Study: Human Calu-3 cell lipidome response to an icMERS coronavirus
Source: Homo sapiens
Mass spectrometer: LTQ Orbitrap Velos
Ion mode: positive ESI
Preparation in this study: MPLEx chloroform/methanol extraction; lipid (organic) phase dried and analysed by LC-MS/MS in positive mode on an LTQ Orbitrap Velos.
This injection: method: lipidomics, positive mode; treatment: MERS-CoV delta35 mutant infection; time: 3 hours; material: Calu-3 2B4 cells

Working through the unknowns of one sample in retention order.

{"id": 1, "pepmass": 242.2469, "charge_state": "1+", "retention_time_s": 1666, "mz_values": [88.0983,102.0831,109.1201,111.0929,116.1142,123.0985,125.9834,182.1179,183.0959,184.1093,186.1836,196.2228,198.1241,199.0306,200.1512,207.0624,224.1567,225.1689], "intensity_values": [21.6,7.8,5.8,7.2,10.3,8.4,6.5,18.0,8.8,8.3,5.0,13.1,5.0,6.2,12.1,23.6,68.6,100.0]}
Tentative composition C15H32NO+. This scan alone may not settle the call. Much of the strong signal is not assigned to this ion.

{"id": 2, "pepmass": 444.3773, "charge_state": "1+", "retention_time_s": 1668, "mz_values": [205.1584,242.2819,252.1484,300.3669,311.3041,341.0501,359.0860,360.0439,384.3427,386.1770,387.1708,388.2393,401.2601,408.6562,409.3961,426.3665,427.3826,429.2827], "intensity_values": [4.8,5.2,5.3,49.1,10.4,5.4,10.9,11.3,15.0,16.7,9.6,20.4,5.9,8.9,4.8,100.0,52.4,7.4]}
Tentative composition C24H50N3O4+.

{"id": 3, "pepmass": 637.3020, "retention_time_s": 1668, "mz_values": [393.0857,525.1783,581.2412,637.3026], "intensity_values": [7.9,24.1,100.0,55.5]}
Losses from the precursor: C4H8 to 581.2412. Ranked ion formulas (unconfirmed): C27H50NaO15+, score 0.10.

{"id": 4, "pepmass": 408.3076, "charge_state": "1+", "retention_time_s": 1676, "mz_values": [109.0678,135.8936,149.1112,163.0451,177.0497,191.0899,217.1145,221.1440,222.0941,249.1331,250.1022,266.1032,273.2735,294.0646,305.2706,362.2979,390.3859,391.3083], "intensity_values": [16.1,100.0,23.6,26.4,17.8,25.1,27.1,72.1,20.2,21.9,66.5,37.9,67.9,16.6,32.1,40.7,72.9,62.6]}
Tentative composition C24H42NO4+. This scan alone may not settle the call. Much of the strong signal is not assigned to this ion.

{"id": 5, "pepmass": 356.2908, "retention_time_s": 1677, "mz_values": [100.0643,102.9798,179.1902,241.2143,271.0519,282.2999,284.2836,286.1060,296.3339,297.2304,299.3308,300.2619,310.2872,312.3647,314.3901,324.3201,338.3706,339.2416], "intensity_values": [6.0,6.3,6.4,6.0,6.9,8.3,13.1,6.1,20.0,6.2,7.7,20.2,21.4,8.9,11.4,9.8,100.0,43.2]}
Tentative composition C22H39NNaO+. Another ion of the same compound would help confirm this.

{"id": 6, "pepmass": 328.3195, "charge_state": "1+", "retention_time_s": 1679, "mz_values": [95.0852,97.1008,109.1009,111.1165,123.1167,267.2678,310.3100,311.2941,328.3208], "intensity_values": [8.8,5.9,7.3,3.2,5.0,5.3,29.6,86.4,100.0], "annotation": ["C7H11+","C7H13+","C8H13+","","C9H15+","C18H35O+ (loss of C2H7NO)","C20H40NO+ (loss of H2O)","C20H39O2+ (loss of NH3)","C20H42NO2+ precursor"]}
Likely NAE 18:0, CCCCCCCCCCCCCCCCCC(=O)NCCO or a close isomer (C20H41NO2, [M+H]+). Likely class: Organonitrogen compounds. Confidence 0.70.
Chance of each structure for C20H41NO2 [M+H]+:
  NAE 18:0, CCCCCCCCCCCCCCCCCC(=O)NCCO: 0.70
  not listed: 0.30

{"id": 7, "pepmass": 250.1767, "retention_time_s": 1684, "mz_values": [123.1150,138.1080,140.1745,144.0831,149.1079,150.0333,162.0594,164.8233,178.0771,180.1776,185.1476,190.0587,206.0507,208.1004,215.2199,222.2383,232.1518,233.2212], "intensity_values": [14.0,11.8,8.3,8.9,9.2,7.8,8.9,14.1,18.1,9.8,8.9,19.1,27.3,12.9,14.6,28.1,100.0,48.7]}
Tentative composition C13H25NNaO2+. Another ion of the same compound would help confirm this. Much of the strong signal is not assigned to this ion.

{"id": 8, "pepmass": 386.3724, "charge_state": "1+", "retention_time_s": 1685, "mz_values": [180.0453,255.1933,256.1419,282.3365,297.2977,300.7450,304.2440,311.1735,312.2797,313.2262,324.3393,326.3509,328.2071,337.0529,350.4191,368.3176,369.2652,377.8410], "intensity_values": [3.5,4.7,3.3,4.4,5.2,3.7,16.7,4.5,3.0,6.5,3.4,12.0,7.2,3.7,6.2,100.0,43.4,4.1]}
Tentative composition C22H48N3O2+. This scan alone may not settle the call. Much of the strong signal is not assigned to this ion.

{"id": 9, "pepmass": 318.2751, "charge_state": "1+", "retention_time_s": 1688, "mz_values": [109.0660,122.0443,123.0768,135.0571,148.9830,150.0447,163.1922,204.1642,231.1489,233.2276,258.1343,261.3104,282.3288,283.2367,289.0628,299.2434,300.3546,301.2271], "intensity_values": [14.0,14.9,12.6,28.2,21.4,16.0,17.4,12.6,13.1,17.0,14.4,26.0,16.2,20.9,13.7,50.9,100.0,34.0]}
Tentative composition C19H37NNaO+. Another ion of the same compound would help confirm this. Much of the strong signal is not assigned to this ion.

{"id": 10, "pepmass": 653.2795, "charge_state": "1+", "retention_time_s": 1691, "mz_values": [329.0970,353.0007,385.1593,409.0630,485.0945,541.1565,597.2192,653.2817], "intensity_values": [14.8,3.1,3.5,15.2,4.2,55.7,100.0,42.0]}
Losses from the precursor: C4H8 to 597.2192. Ranked ion formulas (unconfirmed): C36H42N2NaO8+, score 0.23.

{"id": 11, "pepmass": 282.2779, "charge_state": "1+", "retention_time_s": 1695, "mz_values": [95.0852,97.1009,100.0754,109.1010,111.1166,114.0912,121.1011,123.1167,128.1069,135.1167,142.1226,149.1324,156.1382,163.1481,177.1637,247.2419,265.2525,282.2788], "intensity_values": [8.0,12.2,5.7,7.0,9.6,9.9,6.8,5.1,8.7,10.8,6.7,9.6,4.8,7.0,4.7,35.5,31.2,100.0], "annotation": ["C7H11+","C7H13+","C5H10NO+","C8H13+","C8H15+","C6H12NO+","C9H13+","C9H15+","C7H14NO+","C10H15+","C8H16NO+","C11H17+","C9H18NO+","","","C18H31+ (loss of H2O + NH3)","C18H33O+ (loss of NH3)","C18H36NO+ precursor"]}
Tentatively the lipid FA 18:1 amide (C18H35NO, [M+H]+). Confidence 0.61.

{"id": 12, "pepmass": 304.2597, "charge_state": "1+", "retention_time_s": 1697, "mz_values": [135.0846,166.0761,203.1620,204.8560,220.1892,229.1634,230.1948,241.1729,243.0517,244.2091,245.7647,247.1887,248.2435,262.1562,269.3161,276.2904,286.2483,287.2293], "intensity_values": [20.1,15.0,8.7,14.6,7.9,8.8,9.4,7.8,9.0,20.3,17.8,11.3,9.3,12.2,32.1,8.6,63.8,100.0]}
Composition C18H35NNaO+; not identified further. Another ion of the same compound would help confirm this.

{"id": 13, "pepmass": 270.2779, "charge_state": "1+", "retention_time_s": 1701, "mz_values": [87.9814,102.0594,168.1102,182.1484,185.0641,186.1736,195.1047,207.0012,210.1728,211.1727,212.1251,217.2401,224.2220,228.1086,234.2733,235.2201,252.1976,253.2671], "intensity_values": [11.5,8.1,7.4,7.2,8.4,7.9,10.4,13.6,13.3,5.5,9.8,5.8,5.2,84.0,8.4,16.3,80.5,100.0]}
Tentative composition C17H36NO+. Much of the strong signal is not assigned to this ion.

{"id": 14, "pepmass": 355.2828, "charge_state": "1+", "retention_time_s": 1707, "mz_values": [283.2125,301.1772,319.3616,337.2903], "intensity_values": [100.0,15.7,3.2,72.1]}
Composition C21H39O4+; not identified further. This scan alone may not settle the call. Much of the strong signal is not assigned to this ion.

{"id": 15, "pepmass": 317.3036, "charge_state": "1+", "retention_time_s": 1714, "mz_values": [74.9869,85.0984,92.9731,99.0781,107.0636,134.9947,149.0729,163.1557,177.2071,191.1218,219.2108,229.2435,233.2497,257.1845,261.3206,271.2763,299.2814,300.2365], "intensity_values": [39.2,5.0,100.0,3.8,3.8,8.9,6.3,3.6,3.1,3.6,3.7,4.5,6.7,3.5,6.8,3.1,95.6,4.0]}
Composition C19H41O3+; not identified further. This scan alone may not settle the call. Much of the strong signal is not assigned to this ion.
